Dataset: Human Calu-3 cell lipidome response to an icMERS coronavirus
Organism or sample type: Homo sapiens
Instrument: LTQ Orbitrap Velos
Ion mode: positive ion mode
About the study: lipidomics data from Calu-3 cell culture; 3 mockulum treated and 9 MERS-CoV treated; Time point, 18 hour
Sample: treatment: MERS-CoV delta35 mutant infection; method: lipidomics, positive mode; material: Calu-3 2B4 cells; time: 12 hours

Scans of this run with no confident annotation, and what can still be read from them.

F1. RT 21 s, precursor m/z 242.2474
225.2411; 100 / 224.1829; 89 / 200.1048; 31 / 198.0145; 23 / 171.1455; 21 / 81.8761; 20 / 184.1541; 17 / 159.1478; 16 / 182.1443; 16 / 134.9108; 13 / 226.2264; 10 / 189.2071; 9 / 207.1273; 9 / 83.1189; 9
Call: Tentative composition C15H32NO+. A better scan would help confirm this.

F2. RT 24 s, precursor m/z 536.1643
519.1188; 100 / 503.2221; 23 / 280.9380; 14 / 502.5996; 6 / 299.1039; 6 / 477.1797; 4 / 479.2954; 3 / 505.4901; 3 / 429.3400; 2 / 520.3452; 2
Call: Likely siloxane background ion. A better scan would help confirm this. Estimated probability 0.93.

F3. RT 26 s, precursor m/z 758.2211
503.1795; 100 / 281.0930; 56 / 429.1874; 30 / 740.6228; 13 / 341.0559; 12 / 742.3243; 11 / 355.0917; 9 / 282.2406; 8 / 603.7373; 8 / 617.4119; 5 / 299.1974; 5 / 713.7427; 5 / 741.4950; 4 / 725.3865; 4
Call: Likely siloxane background ion. A better scan would help confirm this. Estimated probability 0.93.

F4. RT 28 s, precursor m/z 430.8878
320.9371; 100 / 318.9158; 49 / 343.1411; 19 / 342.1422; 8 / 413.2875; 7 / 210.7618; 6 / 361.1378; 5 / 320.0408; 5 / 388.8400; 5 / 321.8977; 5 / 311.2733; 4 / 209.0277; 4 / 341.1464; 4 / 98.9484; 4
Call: Likely inorganic or metal-containing ion. A better scan would help confirm this. Estimated probability 0.78.

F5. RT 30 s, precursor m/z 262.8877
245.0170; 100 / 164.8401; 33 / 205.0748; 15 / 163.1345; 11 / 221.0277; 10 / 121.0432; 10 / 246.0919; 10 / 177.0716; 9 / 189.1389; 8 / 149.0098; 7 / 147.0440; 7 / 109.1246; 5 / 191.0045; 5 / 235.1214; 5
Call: Likely inorganic or metal-containing ion. A better scan would help confirm this. Estimated probability 0.78.

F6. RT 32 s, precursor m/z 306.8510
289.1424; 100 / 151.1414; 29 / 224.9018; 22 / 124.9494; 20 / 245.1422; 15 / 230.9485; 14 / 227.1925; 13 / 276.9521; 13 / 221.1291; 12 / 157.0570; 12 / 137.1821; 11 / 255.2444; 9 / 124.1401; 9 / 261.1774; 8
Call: Likely inorganic or metal-containing ion. A better scan would help confirm this. Estimated probability 0.77.

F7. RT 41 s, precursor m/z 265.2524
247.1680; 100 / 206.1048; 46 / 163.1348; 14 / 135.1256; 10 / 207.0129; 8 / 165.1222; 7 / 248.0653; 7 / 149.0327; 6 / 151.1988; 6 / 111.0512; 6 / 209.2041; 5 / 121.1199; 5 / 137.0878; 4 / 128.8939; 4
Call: Tentative composition C18H33O+. A better scan would help confirm this. Much of the strong signal is not assigned to this ion.

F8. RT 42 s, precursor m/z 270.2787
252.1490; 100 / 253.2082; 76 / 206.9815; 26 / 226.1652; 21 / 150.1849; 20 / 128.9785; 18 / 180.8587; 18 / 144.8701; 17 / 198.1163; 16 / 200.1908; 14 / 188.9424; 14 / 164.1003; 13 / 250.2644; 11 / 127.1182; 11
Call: Tentative composition C17H36NO+. A better scan would help confirm this.

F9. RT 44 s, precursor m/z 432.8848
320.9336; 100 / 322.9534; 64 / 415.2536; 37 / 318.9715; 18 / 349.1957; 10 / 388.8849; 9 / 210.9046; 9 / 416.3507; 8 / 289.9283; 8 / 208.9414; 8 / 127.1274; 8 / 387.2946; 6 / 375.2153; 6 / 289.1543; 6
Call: Likely inorganic or metal-containing ion. A better scan would help confirm this. Estimated probability 0.72.

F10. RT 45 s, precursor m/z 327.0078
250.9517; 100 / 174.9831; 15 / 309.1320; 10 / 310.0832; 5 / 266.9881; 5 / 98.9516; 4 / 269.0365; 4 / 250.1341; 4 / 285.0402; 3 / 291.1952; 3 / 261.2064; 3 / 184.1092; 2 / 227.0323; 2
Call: Tentative composition C9H19Cl3O4P+. A better scan would help confirm this. Much of the strong signal is not assigned to this ion.

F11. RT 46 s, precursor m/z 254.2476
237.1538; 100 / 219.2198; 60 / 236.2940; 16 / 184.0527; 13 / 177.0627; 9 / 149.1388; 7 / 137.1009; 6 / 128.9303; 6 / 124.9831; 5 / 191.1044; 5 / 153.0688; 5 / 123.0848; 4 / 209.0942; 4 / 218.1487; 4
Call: The ion is C16H32NO+. A better scan would help confirm this. Much of the strong signal is not assigned to this ion.

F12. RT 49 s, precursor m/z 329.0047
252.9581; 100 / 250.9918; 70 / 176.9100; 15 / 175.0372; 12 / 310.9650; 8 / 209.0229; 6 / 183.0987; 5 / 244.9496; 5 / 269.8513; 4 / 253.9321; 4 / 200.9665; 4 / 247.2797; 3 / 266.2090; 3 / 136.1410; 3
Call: Likely inorganic or metal-containing ion. A better scan would help confirm this. Estimated probability 0.78.

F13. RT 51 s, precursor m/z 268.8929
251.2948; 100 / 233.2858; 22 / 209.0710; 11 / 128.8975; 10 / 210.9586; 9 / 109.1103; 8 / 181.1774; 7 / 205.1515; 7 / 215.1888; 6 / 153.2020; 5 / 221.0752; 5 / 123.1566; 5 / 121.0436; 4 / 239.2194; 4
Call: Likely inorganic or metal-containing ion. A better scan would help confirm this. Estimated probability 0.78.

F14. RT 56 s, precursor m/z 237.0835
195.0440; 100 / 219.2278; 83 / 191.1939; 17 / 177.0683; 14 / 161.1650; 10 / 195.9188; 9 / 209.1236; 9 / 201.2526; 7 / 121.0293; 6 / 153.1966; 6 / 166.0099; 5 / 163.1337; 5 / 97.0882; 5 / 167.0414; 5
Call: Likely calcium adduct ion: CaC8H21O3S+. A better scan would help confirm this. Estimated probability 0.82.

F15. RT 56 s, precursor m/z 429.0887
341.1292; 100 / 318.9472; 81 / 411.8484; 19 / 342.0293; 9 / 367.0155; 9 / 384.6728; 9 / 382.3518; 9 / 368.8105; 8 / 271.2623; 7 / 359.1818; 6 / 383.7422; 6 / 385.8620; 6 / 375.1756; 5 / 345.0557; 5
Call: Likely siloxane background ion. A better scan would help confirm this. Estimated probability 0.93.

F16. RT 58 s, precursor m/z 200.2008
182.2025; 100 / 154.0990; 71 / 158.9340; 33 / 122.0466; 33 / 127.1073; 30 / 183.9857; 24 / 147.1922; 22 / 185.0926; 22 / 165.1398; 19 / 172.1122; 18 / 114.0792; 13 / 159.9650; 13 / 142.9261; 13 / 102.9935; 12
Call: Tentative composition C12H26NO+. A better scan would help confirm this. Much of the strong signal is not assigned to this ion.

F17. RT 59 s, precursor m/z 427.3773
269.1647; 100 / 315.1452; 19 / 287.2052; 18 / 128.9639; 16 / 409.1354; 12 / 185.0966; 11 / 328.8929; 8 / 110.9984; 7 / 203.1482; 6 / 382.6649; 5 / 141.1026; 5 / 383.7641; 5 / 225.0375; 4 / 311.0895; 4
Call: Tentative composition C26H51O4+. A better scan would help confirm this. Much of the strong signal is not assigned to this ion.

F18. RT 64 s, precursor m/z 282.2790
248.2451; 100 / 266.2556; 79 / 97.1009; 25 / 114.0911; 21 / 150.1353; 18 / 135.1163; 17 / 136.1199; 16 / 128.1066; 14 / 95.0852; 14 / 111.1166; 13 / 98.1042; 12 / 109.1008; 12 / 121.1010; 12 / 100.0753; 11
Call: The ion is C18H36NO+. Much of the strong signal is not assigned to this ion.

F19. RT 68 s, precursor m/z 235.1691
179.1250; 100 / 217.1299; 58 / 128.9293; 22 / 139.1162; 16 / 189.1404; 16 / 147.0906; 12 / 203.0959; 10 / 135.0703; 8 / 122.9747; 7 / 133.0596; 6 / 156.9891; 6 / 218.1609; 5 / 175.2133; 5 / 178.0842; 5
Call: Tentative composition C15H23O2+. A better scan would help confirm this. Much of the strong signal is not assigned to this ion.

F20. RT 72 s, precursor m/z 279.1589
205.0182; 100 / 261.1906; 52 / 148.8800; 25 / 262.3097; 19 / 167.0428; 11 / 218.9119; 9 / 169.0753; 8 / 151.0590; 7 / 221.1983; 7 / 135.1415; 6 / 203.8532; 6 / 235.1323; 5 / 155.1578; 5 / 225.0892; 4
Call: Tentative composition C16H23O4+. A better scan would help confirm this. Much of the strong signal is not assigned to this ion.

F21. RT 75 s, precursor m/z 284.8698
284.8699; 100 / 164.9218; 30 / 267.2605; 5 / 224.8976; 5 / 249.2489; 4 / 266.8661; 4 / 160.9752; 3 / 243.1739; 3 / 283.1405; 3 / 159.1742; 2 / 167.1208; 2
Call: Likely inorganic or metal-containing ion. A better scan would help confirm this. Estimated probability 0.78.

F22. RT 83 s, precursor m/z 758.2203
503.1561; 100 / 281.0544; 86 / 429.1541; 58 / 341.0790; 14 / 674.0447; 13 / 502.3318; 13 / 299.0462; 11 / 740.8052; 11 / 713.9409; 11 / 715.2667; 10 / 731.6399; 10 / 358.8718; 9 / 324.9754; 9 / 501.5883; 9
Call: Likely siloxane background ion. A better scan would help confirm this. Estimated probability 0.93.

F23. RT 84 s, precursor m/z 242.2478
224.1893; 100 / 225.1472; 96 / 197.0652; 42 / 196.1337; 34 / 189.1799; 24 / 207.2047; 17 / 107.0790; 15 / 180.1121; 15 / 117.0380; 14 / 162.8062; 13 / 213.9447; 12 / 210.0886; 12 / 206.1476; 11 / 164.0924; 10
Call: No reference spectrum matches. Formula: undetermined.

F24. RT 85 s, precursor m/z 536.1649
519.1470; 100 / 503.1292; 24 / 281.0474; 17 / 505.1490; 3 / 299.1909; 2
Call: Likely siloxane background ion. A better scan would help confirm this. Estimated probability 0.93.

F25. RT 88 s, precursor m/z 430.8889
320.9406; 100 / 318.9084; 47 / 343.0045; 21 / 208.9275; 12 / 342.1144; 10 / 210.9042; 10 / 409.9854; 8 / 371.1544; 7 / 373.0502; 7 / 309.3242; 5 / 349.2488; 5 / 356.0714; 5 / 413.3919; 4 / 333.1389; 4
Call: Likely inorganic or metal-containing ion. A better scan would help confirm this. Estimated probability 0.77.

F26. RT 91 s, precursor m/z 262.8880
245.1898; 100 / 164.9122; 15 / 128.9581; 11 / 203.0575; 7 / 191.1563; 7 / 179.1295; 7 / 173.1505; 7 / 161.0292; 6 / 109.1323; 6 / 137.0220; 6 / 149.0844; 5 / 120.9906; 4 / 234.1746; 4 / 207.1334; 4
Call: Likely inorganic or metal-containing ion. A better scan would help confirm this. Estimated probability 0.78.

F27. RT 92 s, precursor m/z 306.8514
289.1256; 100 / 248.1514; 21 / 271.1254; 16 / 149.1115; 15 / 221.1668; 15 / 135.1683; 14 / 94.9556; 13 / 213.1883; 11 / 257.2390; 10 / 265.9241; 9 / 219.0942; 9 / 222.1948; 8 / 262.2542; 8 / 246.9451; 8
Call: Likely inorganic or metal-containing ion. A better scan would help confirm this. Estimated probability 0.78.

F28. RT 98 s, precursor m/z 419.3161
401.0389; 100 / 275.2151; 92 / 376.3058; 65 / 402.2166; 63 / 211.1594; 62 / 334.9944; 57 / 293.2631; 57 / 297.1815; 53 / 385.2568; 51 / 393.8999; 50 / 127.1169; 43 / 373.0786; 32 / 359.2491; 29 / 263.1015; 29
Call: Tentative composition C26H43O4+. A better scan would help confirm this. Much of the strong signal is not assigned to this ion.

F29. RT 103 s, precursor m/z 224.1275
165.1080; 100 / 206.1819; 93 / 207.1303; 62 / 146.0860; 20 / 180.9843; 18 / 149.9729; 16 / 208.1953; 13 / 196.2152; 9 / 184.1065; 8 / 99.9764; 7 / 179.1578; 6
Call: Tentative composition C12H18NO3+. Much of the strong signal is not assigned to this ion.
